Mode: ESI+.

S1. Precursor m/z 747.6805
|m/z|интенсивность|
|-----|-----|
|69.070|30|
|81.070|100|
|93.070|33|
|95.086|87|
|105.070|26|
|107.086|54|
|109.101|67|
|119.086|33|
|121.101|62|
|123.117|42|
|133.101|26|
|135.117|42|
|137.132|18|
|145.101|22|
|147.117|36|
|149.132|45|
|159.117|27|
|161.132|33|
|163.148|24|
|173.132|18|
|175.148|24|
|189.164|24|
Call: Small ions: 109.101 C8H13+, 95.086 C7H11+, 81.070 C6H9+. Formula: undetermined. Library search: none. Retention time: 10.3 min.

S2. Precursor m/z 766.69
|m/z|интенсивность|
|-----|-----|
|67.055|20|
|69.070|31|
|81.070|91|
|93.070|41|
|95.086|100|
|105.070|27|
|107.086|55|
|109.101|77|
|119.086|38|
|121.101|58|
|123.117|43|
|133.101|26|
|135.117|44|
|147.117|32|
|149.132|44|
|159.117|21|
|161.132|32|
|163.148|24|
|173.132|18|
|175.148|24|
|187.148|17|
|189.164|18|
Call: Small ions: 109.101 C8H13+, 95.086 C7H11+, 81.070 C6H9+. Formula: undetermined. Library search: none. Retention time: 10.3 min.

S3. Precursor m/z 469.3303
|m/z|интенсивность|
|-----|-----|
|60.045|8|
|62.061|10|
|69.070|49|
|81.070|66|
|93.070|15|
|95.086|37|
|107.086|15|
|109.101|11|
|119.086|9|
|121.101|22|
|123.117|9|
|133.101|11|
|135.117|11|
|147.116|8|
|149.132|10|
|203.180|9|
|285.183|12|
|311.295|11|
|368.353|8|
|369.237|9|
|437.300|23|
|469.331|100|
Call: Small ions: 95.086 C7H11+, 81.070 C6H9+, 69.070 C5H9+. Formula: undetermined. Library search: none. Retention time: 10.9 min.

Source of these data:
Source: Euphorbiaceae
Acquired on: Q-Exactive Plus
Preparation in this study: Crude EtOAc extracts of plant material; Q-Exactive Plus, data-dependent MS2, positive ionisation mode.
Method: Q-Exactive Plus, ddMS2, positive mode
Extract: ethyl acetate
Material: plant crude extract
Setting: New Caledonia
Title: New Caledonian Euphorbiaceae part1
